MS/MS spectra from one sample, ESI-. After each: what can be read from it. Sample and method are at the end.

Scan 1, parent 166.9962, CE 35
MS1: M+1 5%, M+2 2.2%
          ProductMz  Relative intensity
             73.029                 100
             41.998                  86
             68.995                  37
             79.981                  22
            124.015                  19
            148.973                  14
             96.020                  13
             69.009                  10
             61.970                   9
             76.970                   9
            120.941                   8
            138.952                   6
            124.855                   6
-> The ion is C5H4NaO5-. Another ion of the same compound would help confirm this. Much of the strong signal is not assigned to this ion. RT 500 s.

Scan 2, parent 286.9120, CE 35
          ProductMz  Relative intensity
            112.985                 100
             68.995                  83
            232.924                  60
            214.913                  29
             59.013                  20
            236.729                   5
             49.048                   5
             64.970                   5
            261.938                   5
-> Likely inorganic or metal-containing ion. RT 500 s.

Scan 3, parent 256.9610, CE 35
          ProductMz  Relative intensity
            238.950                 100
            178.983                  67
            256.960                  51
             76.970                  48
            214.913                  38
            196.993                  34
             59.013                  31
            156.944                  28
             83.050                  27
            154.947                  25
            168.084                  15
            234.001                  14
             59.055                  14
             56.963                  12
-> Likely inorganic or metal-containing ion. RT 501 s.

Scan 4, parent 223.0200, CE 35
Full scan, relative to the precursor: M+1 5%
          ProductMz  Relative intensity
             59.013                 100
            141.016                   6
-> Likely salt cluster ion: C6H9O6Na2-. RT 501 s.

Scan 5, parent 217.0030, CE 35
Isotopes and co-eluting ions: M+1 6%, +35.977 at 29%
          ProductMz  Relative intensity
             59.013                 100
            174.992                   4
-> Low-mass fragments fit 59.013 C2H3O2-. Candidate ion formulas, none certain: C4H11O6P2- (score 0.29, explains 79%). RT 502 s.

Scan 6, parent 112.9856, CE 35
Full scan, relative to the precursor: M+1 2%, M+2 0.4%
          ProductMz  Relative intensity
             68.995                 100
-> Tentatively Trifluoroacetic acid, O=C(O)C(F)(F)F or a related isomer (C2HF3O2, [M-H]-). Class: Carboxylic acids and derivatives. RT 503 s.
Fragment ions: 68.995 CF3-
Candidates for C2HF3O2 [M-H]-, with the chance of each: Trifluoroacetic acid, O=C(O)C(F)(F)F: 0.49 | none of these: 0.51

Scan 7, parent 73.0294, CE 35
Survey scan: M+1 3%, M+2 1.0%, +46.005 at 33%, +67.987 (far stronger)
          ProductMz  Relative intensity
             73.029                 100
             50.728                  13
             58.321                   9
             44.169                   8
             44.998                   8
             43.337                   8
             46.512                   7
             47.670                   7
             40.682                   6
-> The ion is C3H5O2-. A better scan would help confirm this. RT 503 s.

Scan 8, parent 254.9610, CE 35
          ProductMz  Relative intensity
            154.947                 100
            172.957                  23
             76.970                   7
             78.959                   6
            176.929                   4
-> Likely inorganic or metal-containing ion. The spectrum may be mixed. RT 503 s.

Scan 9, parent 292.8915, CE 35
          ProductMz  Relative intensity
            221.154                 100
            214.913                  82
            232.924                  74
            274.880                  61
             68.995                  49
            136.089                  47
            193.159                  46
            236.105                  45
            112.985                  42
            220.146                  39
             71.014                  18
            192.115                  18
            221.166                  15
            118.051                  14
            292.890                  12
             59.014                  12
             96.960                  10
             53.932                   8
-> Precursor loses H2O to 274.880. Low-mass fragments fit 71.014 C3H3O2-, 59.014 C2H3O2-. The spectrum may be mixed. RT 504 s.

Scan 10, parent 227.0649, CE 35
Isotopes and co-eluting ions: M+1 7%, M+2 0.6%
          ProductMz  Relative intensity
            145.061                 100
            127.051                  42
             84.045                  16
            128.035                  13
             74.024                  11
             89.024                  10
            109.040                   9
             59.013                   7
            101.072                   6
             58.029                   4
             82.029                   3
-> Low-mass fragments fit 145.061 C5H9N2O3-, 128.035 C5H6NO3-, 127.051 C5H7N2O2-, 109.040 C5H5N2O-, 101.072 C4H9N2O-, 89.024 C3H5O3-, 84.045 C4H6NO-, 74.024 C2H4NO2-, 59.013 C2H3O2-. RT 507 s.

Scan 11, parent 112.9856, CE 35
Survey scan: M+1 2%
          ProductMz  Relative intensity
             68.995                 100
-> [M-H]- of C2HF3O2, probably Trifluoroacetic acid, O=C(O)C(F)(F)F. Class: Carboxylic acids and derivatives. A better scan would help confirm this. RT 507 s.
Fragment ions: 68.995 CF3-
Candidates for C2HF3O2 [M-H]-, with the chance of each: Trifluoroacetic acid, O=C(O)C(F)(F)F: 0.78 | none of these: 0.22

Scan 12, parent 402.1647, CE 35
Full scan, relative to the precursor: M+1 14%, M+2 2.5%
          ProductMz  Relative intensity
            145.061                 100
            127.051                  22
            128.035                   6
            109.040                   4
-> Low-mass fragments fit 145.061 C5H9N2O3-, 128.035 C5H6NO3-, 127.051 C5H7N2O2-. RT 508 s.

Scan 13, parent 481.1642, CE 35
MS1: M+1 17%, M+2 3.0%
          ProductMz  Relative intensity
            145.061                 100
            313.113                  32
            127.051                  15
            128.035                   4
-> Likely magnesium adduct ion: MgC15H29N4O12-. RT 508 s.

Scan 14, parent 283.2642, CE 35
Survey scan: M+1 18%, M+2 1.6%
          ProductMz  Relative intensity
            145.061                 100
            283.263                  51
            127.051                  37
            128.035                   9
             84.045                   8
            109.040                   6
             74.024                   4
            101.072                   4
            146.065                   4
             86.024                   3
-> Ion C18H35O2-, likely [M-H]- of C18H36O2; structure open. Much of the strong signal is not assigned to this ion. RT 509 s.

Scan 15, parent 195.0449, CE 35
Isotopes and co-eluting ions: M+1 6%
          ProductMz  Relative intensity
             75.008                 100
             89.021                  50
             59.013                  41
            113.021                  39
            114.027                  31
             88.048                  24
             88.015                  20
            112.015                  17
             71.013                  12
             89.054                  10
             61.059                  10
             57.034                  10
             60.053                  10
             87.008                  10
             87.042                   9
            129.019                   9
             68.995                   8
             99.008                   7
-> Low-mass fragments fit 87.008 C3H3O3-, 75.008 C2H3O3-, 71.013 C3H3O2-, 59.013 C2H3O2-, 57.034 C3H5O-. RT 509 s.

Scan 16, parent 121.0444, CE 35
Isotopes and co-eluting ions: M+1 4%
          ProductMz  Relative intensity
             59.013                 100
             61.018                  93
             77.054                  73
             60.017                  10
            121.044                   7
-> Precursor loses CO2 to 77.054. RT 509 s.

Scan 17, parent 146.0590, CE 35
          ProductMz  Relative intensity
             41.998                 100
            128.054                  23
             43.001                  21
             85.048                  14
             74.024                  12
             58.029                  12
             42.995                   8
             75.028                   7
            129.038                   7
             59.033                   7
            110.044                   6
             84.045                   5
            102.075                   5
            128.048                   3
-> Low-mass fragments fit 84.045 C4H6NO-, 58.029 C2H4NO-. The spectrum may be mixed. RT 509 s.

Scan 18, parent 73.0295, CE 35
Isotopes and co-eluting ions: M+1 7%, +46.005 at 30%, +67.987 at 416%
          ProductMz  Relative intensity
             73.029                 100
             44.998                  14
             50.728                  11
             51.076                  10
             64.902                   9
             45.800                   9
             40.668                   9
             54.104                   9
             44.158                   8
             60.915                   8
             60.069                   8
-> The ion is C3H5O2-. May be an in-source fragment. RT 509 s.

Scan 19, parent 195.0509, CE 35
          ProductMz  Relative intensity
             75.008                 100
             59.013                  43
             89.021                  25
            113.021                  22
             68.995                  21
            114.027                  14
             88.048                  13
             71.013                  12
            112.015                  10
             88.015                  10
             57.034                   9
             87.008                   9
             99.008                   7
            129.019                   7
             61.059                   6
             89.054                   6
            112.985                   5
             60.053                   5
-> Tentatively Gluconic acid, O=C(O)C(O)C(O)C(O)C(O)CO or a related isomer (C6H12O7, [M-H]-). The spectrum may be mixed. RT 510 s.
Fragment ions: 57.034 C3H5O- | 59.013 C2H3O2- | 71.013 C3H3O2- | 75.008 C2H3O3- | 87.008 C3H3O3- | 99.008 C4H3O3- | 129.019 C5H5O4-
Candidates for C6H12O7 [M-H]-, with the chance of each: Gluconic acid, O=C(O)C(O)C(O)C(O)C(O)CO: 0.36 | 1-(dioxiran-3-yl)pentane-1,2,3,4,5-pentol, OCC(O)C(O)C(O)C(O)C1OO1: 0.07 | none of these: 0.57

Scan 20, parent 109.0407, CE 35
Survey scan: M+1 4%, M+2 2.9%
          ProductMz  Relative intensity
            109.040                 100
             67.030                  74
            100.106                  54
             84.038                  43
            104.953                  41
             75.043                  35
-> Ion C5H5N2O-, likely [M-H]- of C5H6N2O; structure open. RT 510 s.

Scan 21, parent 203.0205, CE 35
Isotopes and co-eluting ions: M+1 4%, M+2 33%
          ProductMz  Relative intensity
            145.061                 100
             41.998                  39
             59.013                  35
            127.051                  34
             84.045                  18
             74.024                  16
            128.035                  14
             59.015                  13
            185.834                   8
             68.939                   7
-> Low-mass fragments fit 128.035 C5H6NO3-, 127.051 C5H7N2O2-, 84.045 C4H6NO-, 74.024 C2H4NO2-, 59.013 C2H3O2-. Possible markers: 74.024 (glycinate). RT 511 s.

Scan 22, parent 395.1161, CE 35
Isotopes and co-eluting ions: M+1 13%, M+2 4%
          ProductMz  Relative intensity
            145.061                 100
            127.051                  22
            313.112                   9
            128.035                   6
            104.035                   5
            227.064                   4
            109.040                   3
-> Low-mass fragments fit 145.061 C5H9N2O3-, 128.035 C5H6NO3-, 127.051 C5H7N2O2-. RT 511 s.

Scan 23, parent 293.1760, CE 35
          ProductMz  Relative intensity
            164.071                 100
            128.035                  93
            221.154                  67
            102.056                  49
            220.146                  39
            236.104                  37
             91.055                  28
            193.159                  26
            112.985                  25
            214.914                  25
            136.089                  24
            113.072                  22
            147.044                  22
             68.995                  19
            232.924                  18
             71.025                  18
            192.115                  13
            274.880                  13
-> Ion C17H25O4-, likely [M-H]- of C17H26O4; structure open. Much of the strong signal is not assigned to this ion. The spectrum may be mixed. RT 511 s.

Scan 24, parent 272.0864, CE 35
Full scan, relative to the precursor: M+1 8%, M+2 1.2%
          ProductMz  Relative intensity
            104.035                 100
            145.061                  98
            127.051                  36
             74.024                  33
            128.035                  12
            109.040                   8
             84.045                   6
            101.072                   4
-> Low-mass fragments fit 145.061 C5H9N2O3-, 128.035 C5H6NO3-, 127.051 C5H7N2O2-, 109.040 C5H5N2O-, 104.035 C3H6NO3-, 84.045 C4H6NO-, 74.024 C2H4NO2-. Possible markers: 74.024 (glycinate). RT 512 s.

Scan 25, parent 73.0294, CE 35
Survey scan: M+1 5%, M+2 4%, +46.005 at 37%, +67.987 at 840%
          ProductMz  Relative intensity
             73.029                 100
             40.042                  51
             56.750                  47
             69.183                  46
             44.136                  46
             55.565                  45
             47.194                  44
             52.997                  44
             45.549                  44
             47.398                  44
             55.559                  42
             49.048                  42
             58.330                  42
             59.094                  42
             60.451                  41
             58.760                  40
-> Ion formula probably C3H5O2-. May be an in-source fragment. Much of the strong signal is not assigned to this ion. RT 512 s.

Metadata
Organism or sample type: Homo sapiens
Mass spectrometer: Thermo Orbitrap Fusion Lumos Tribrid
Study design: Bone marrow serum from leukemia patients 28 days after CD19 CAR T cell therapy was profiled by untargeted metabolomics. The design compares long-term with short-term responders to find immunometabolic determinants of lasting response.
Method: HILIC negative
Time: day 28 after CAR T infusion
Treatment: CD19 CAR T cell therapy
Material: bone marrow serum
Clinical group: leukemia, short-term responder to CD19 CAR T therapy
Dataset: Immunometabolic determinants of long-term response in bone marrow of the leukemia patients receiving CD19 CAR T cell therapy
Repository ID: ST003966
